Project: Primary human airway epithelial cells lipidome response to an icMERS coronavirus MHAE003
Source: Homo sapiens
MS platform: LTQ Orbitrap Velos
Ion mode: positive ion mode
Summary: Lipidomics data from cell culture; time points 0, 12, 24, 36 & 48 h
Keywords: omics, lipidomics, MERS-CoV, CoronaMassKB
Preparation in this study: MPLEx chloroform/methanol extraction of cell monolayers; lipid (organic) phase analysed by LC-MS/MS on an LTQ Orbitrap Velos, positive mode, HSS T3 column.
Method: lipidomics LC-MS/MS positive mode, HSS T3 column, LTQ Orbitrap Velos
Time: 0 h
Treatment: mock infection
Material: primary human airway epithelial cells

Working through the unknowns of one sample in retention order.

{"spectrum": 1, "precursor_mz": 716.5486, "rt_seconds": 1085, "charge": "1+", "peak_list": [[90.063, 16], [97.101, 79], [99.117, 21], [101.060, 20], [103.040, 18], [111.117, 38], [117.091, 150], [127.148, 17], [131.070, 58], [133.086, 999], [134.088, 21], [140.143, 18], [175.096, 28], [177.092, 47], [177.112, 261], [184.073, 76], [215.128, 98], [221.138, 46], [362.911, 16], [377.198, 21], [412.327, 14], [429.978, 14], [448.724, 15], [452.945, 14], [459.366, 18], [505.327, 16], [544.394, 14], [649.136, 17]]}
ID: Tentatively CCCCCCCCCCCCCCOCCOCCOCCOCCOCCOCCOCCOCCOCCOCCOCCO or a related isomer (C36H74O12, [M+NH4]+).
Fragment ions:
97.101 C7H13+
117.091 C6H13O2+
131.070 C6H11O3+
133.086 C6H13O3+
177.092 C11H13O2+
177.112 C8H17O4+
215.128 C11H19O4+
221.138 C10H21O5+
Chance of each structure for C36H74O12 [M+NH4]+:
CCCCCCCCCCCCCCOCCOCCOCCOCCOCCOCCOCCOCCOCCOCCOCCO, p=50%
not listed, p=50%

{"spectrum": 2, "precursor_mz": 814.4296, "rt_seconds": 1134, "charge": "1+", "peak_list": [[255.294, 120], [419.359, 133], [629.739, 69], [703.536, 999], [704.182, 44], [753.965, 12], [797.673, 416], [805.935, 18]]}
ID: Composition C51H60NO8+; not identified further. A better scan would help confirm this. Some main peaks are unassigned, so the spectrum may be mixed.

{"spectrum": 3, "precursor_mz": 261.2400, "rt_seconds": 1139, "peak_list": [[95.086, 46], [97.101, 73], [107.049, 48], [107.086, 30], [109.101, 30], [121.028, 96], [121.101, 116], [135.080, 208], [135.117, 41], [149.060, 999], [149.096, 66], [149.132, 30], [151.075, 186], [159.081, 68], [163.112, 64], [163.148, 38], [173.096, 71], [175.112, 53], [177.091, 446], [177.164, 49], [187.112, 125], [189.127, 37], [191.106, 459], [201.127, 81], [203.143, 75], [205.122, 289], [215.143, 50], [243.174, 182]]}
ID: No formula scored well. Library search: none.

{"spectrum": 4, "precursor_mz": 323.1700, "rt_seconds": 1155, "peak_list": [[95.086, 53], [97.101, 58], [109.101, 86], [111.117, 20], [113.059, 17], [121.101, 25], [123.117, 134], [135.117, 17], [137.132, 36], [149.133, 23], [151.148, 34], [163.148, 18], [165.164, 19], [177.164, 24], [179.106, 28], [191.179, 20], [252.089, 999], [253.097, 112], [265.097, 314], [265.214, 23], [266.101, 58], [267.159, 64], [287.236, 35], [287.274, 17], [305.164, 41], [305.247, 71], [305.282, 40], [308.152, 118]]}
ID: Small ions: 123.117 C9H15+, 109.101 C8H13+, 97.101 C7H13+, 95.086 C7H11+. No formula scored well. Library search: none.

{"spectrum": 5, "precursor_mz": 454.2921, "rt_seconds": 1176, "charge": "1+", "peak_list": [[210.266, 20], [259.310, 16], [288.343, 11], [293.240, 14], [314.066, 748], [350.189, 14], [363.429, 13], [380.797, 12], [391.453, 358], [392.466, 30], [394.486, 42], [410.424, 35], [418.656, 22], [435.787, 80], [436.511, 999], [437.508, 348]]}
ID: Ion formula probably C21H45NO7P+. Some main peaks are unassigned, so the spectrum may be mixed.

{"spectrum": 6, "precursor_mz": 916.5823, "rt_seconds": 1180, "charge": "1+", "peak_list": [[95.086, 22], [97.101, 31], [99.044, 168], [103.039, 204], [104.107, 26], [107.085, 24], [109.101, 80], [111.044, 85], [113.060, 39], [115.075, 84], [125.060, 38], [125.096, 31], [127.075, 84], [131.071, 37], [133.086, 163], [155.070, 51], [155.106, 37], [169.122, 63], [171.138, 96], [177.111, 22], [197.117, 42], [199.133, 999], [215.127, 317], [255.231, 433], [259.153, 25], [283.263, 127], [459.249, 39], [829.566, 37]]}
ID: Small ions: 109.101 C8H13+, 103.039 C4H7O3+. No formula scored well. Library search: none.

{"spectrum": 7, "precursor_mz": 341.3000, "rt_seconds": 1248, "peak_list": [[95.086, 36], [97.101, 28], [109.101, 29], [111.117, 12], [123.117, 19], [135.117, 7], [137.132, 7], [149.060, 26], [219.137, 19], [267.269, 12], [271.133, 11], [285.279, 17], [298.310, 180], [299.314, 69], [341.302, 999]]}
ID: Small ions: 123.117 C9H15+, 111.117 C8H15+, 109.101 C8H13+, 97.101 C7H13+, 95.086 C7H11+. No formula scored well. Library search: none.

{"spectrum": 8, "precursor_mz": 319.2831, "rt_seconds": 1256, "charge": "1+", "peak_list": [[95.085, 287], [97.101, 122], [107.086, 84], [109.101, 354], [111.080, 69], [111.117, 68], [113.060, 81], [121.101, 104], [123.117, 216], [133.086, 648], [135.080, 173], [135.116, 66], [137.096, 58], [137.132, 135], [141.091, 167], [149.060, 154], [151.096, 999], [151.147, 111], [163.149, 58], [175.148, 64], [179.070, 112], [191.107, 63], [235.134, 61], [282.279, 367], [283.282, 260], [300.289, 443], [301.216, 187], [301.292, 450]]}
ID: Tentatively Triethylene Glycol Monododecyl Ether, CCCCCCCCCCCCOCCOCCOCCO or a related isomer (C18H38O4, [M+H]+).
Fragment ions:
95.085 C7H11+
97.101 C7H13+
107.086 C8H11+
109.101 C8H13+
111.080 C7H11O+
111.117 C8H15+
113.060 C6H9O2+
121.101 C9H13+
123.117 C9H15+
135.116 C10H15+
137.096 C9H13O+
137.132 C10H17+
141.091 C8H13O2+
151.096 C6H15O4+
151.147 C11H19+
163.149 C12H19+
175.148 C13H19+

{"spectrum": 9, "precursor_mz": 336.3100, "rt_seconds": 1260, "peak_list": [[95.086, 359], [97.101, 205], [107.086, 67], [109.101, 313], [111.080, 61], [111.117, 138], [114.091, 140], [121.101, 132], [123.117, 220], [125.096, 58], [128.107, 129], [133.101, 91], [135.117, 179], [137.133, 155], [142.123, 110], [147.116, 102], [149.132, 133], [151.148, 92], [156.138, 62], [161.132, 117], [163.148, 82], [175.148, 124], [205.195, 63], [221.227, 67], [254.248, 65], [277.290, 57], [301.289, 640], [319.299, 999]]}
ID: Ion formula probably C18H42NO4+. This ion alone may not settle the call.
Fragment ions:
95.086 C7H11+
97.101 C7H13+
107.086 C8H11+
109.101 C8H13+
111.080 C7H11O+
111.117 C8H15+
121.101 C9H13+
123.117 C9H15+
125.096 C8H13O+
133.101 C10H13+
135.117 C10H15+
137.133 C10H17+
147.116 C11H15+
149.132 C11H17+
151.148 C11H19+
156.138 C9H18NO+
161.132 C12H17+
163.148 C12H19+
175.148 C13H19+
205.195 C15H25+
221.227 C16H29+
254.248 C16H32NO+ loss of C2H10O3

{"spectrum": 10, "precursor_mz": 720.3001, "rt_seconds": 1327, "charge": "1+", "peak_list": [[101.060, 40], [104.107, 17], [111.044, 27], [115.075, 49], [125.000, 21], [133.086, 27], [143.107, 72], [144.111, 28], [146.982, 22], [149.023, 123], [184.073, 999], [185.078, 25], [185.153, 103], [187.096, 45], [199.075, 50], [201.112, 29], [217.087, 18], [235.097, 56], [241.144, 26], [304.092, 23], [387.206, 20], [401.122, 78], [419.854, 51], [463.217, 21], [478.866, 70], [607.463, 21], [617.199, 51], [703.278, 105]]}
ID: Neutral losses: NH3 to 703.278. Ranked ion formulas (unconfirmed): C39H46NO12+, score 0.14. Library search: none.

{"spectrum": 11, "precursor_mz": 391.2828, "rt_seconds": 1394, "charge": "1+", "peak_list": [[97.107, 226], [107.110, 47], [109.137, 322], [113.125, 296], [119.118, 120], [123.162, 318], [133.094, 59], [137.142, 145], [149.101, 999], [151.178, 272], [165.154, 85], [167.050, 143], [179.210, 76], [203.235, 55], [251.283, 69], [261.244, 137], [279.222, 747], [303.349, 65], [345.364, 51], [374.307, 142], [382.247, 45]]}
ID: Composition C24H39O4+; not identified further. A better scan would help confirm this. Some main peaks are unassigned, so the spectrum may be mixed.

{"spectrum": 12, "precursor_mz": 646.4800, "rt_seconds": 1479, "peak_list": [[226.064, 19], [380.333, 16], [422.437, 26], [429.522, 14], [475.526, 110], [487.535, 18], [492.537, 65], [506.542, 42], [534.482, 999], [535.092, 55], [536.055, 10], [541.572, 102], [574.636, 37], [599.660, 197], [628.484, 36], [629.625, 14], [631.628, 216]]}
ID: Ranked ion formulas (unconfirmed): C35H69NO7P+, score 0.23. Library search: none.

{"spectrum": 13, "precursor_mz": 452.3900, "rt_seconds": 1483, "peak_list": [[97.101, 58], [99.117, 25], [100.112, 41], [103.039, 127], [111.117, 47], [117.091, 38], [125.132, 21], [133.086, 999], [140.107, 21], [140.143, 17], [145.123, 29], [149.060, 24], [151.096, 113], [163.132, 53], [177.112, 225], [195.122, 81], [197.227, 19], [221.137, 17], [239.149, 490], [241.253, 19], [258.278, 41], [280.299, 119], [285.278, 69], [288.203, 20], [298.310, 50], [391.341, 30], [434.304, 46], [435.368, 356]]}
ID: Tentatively CCCCCCCCCCCCCCOCCOCCOCCOCCOCCO or a related isomer (C24H50O6, [M+NH4]+).
Fragment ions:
97.101 C7H13+
103.039 C4H7O3+
111.117 C8H15+
151.096 C6H15O4+
163.132 C8H19O3+
195.122 C8H19O5+
239.149 C10H23O6+
258.278 C16H36NO+
435.368 C24H51O6+ loss of NH3
Chance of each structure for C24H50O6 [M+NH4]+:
CCCCCCCCCCCCCCOCCOCCOCCOCCOCCO, p=42%
not listed, p=58%

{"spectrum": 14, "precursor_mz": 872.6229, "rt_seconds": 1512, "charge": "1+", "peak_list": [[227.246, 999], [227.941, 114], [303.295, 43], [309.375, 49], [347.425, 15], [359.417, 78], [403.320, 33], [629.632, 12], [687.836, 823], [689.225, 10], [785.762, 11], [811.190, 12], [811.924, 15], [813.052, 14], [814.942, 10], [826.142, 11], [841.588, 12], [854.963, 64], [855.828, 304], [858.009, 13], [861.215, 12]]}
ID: Ion formula probably C44H90NO15+. A better scan would help confirm this. Some main peaks are unassigned, so the spectrum may be mixed.

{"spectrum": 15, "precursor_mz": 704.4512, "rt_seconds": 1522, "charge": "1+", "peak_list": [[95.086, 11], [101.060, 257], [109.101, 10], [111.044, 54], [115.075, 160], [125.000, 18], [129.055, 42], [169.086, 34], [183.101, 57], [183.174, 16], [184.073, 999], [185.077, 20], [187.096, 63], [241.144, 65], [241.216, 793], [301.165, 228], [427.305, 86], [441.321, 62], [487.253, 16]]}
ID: Ranked ion formulas (unconfirmed): C43H62NO7+, score 0.11. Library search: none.
